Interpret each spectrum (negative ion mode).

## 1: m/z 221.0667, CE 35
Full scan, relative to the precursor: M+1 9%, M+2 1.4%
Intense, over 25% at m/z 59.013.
The ion is C8H13O7-. A better scan would help confirm this. Retention 2.5 min.
Ranked candidates for C7H12O5 [M+HCOO]-: Glyceryl diacetate, CC(=O)OCC(CO)OC(C)=O 0.22; [(2R,3S)-1,2-dihydroxy-5-oxopentan-3-yl] acetate, CC(=O)OC(CC=O)C(O)CO 0.03; other 0.75
Fragment ions: 59.013: C2H3O2-

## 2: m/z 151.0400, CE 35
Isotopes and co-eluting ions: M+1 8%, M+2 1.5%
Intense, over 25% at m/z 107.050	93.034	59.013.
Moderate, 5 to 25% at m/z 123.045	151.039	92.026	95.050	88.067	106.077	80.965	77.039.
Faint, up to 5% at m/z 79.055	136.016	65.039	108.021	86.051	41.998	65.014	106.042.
Tentatively Phenoxyacetic acid, O=C(O)COc1ccccc1 (C8H8O3, [M-H]-). Retention 3.0 min.
Ranked candidates for C8H8O3 [M-H]-: Phenoxyacetic acid, O=C(O)COc1ccccc1 0.66; 2,4'-dihydroxyacetophenone, O=C(CO)c1ccc(O)cc1 0.04; other 0.30
Fragment ions: 59.013: C2H3O2- loss of C6H4O; 77.039: C6H5- loss of C2H2O3; 92.026: C6H4O-•; 93.034: C6H5O- loss of C2H2O2; 95.050: C6H7O- loss of C2O2; 107.050: C7H7O- loss of CO2; 123.045: C7H7O2- loss of CO; 151.039: C8H7O3- precursor

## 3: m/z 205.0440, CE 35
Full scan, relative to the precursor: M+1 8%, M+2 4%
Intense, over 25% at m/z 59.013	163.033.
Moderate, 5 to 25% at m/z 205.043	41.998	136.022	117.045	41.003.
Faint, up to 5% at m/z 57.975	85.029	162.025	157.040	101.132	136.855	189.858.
Ion formula probably C10H9N2OS-. Retention 3.0 min.
Fragment ions: 41.003: C2HO-; 41.998: CNO-; 117.045: C7H5N2- loss of C3H4OS; 136.022: C7H6NS- loss of C3H3NO; 163.033: C8H7N2S- loss of C2H2O; 205.043: C10H9N2OS- precursor

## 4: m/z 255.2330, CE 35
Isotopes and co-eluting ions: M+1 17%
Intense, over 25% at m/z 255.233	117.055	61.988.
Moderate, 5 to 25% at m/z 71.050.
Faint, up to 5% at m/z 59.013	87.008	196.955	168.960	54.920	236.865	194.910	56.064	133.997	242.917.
The ion is C16H31O2-. Possibly formed in the source. Retention 4.0 min.

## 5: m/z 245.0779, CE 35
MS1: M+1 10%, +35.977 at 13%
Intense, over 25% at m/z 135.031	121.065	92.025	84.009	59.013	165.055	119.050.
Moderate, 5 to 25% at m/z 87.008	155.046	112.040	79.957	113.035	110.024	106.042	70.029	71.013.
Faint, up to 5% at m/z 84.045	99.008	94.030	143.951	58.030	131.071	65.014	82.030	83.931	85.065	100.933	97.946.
Ion C9H13N2O6-, likely [M-H]- of C9H14N2O6; structure open. Retention 4.4 min.
Ranked candidates for C9H14N2O6 [M-H]-: 5,6-Dihydrouridine, O=C1CCN(C2OC(CO)C(O)C2O)C(=O)N1 0.40; other 0.60
Fragment ions: 59.013: C2H3O2-; 70.029: C3H4NO-; 71.013: C3H3O2-; 84.009: C3H2NO2-; 87.008: C3H3O3-; 110.024: C5H4NO2-; 112.040: C5H6NO2-; 113.035: C4H5N2O2-; 119.050: C8H7O-; 121.065: C8H9O-; 155.046: C6H7N2O3- loss of C3H6O3

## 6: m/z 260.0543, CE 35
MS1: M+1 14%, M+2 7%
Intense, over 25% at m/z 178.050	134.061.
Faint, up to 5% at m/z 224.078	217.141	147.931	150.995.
Ranked ion formulas (unconfirmed): C11H9F3NO3- (score 0.26, explains 70%). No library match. Retention 5.7 min.

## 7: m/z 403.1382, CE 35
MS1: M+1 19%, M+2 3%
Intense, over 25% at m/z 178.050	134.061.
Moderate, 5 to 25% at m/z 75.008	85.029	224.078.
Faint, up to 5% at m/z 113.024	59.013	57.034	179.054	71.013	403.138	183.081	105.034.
Small ions: 85.029 C4H5O2-, 75.008 C2H3O3-. No formula scored well. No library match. Retention 5.8 min.

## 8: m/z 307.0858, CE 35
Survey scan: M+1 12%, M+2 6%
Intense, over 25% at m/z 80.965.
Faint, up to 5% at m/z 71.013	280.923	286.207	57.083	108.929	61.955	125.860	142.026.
Ion formula probably C12H19O7S-. Retention 6.1 min.
Fragment ions: 80.965: HO3S-

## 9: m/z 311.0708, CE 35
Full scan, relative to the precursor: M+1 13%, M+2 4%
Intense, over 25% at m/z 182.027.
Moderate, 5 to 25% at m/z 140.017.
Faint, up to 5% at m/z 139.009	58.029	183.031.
[M-H]- of C13H16N2O5S, probably Acetaminophen mercapturate, CC(=O)Nc1ccc(O)c(SCC(NC(C)=O)C(=O)O)c1. Likely class: Carboxylic acids and derivatives. Retention 6.1 min.
Ranked candidates for C13H16N2O5S [M-H]-: Acetaminophen mercapturate, CC(=O)Nc1ccc(O)c(SCC(NC(C)=O)C(=O)O)c1 0.70; other 0.30
Fragment ions: 140.017: C6H6NOS-; 182.027: C8H8NO2S-

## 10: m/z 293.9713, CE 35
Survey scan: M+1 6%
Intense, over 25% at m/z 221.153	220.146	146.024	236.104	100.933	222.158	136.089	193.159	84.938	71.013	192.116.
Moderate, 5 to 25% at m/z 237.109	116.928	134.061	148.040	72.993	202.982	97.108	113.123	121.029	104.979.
Small ions: 72.993 C2HO3-, 71.013 C3H3O2-. No formula scored well. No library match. Retention 6.2 min.

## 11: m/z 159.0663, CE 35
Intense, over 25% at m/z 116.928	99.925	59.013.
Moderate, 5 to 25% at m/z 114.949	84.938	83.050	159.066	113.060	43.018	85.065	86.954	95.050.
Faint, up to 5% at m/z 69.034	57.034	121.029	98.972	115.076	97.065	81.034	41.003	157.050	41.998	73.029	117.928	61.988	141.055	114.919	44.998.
Likely inorganic or metal-containing ion. The spectrum may be mixed. Retention 6.6 min.

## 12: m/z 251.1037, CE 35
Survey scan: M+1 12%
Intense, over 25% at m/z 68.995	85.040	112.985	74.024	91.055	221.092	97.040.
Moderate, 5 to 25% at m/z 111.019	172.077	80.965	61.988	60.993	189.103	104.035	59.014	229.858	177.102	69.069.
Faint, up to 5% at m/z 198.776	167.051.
The ion is C12H15N2O4-. Likely class: Carboxylic acids and derivatives. Retention 6.7 min.
Fragment ions: 59.014: C2H3O2-; 60.993: CHO3-; 74.024: C2H4NO2-; 85.040: C3H5N2O-; 91.055: C7H7-; 97.040: C4H5N2O-; 104.035: C3H6NO3-; 111.019: C4H3N2O2-; 172.077: C11H10NO- loss of CH5NO3; 177.102: C10H13N2O- loss of C2H2O3; 189.103: C11H13N2O- loss of CH2O3; 221.092: C11H13N2O3- loss of CH2O

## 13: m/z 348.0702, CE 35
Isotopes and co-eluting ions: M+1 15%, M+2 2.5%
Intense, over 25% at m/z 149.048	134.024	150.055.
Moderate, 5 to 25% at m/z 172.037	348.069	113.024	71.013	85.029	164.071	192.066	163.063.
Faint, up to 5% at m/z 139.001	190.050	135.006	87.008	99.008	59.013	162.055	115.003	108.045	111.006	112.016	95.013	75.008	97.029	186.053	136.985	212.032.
[M+Na-2H]- of C14H17NO8; probably Acetaminophen glucuronide, CC(=O)Nc1ccc(OC2OC(C(=O)O)C(O)C(O)C2O)cc1 or a near isomer. Likely class: Organooxygen compounds. This ion alone may not settle the call. Retention 7.4 min.
Fragment ions: 71.013: C3H3O2-; 85.029: C4H5O2-; 113.024: C5H5O3-; 134.024: C7H4NO2-; 139.001: C4H4NaO4-; 149.048: C8H7NO2-•; 150.055: C8H8NO2-; 164.071: C9H10NO2-; 172.037: C8H7NNaO2-; 190.050: C10H8NO3-; 192.066: C10H10NO3-; 348.069: C14H15NNaO8- precursor

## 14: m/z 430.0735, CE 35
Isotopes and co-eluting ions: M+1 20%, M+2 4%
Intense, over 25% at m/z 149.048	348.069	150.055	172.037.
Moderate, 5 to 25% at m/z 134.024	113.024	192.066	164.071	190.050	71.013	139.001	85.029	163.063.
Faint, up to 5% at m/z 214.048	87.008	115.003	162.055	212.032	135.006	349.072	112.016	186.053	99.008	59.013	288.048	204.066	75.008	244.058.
Small ions: 113.024 C5H5O3-, 85.029 C4H5O2-, 71.013 C3H3O2-. Commonly read as 113.024 (hexuronic acid or hexose fragment), though other structures fit. No formula scored well. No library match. Retention 7.5 min.

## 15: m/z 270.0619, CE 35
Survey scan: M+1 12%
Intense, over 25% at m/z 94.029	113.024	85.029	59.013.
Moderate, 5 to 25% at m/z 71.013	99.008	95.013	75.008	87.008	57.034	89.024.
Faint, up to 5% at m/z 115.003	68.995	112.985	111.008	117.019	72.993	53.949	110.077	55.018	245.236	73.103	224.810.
Tentatively 3-hydroxypyridine glucuronide, O=C(O)C1OC(Oc2cccnc2)C(O)C(O)C1O or a related isomer (C11H13NO7, [M-H]-). Likely class: Organooxygen compounds. Retention 7.8 min.
Ranked candidates for C11H13NO7 [M-H]-: 3-hydroxypyridine glucuronide, O=C(O)C1OC(Oc2cccnc2)C(O)C(O)C1O 0.41; other 0.59
Fragment ions: 57.034: C3H5O-; 59.013: C2H3O2-; 71.013: C3H3O2-; 75.008: C2H3O3-; 85.029: C4H5O2-; 87.008: C3H3O3-; 89.024: C3H5O3-; 94.029: C5H4NO-; 95.013: C5H3O2-; 99.008: C4H3O3-; 113.024: C5H5O3-

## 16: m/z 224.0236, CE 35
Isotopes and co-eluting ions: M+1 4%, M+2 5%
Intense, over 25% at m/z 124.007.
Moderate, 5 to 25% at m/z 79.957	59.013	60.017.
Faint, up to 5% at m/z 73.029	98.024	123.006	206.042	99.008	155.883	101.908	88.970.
Probably not a sample metabolite as such: calcium adduct ion, CaC8H10NO4-. Retention 8.4 min.

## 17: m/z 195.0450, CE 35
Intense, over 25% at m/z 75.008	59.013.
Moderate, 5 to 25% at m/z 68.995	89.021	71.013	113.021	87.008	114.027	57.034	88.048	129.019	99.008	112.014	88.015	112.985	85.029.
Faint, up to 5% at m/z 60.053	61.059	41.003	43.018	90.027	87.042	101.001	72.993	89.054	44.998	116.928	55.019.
Small ions: 87.008 C3H3O3-, 85.029 C4H5O2-, 75.008 C2H3O3-, 71.013 C3H3O2-, 59.013 C2H3O2-, 57.034 C3H5O-. No formula scored well. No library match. The spectrum may be mixed. Retention 8.9 min.

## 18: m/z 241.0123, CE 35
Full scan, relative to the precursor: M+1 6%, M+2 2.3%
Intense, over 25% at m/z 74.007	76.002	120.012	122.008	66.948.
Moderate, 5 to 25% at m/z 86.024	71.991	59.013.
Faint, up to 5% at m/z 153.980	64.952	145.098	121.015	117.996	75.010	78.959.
Ion formula probably C6H10O8P-. Possibly formed in the source. Much of the strong signal is not assigned to this ion. Retention 9.4 min.

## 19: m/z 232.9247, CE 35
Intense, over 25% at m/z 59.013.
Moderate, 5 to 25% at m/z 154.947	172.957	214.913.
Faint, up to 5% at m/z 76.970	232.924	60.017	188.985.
Likely inorganic or metal-containing ion. A better scan would help confirm this. The spectrum may be mixed. Retention 9.6 min.

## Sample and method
Organism: Homo sapiens
Instrument: Thermo Orbitrap Fusion Lumos Tribrid
Sample metadata: method: HILIC negative; material: bone marrow serum; clinical group: leukemia, short-term responder to CD19 CAR T therapy; treatment: CD19 CAR T cell therapy; time: day 28 after CAR T infusion; outcome: Short term responders
Dataset: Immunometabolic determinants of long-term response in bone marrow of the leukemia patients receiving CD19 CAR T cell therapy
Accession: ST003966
